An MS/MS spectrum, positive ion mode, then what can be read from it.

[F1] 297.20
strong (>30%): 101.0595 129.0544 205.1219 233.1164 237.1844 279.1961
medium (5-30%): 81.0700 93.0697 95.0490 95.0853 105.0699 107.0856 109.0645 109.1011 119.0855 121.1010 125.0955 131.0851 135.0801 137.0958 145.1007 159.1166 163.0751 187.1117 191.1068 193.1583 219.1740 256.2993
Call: Small ions: 137.0958 C9H13O+, 135.0801 C9H11O+, 125.0955 C8H13O+, 121.1010 C9H13+, 119.0855 C9H11+, 109.1011 C8H13+, 109.0645 C7H9O+, 107.0856 C8H11+, 105.0699 C8H9+, 95.0853 C7H11+, 95.0490 C6H7O+, 93.0697 C7H9+, 81.0700 C6H9+. tR 585 s.
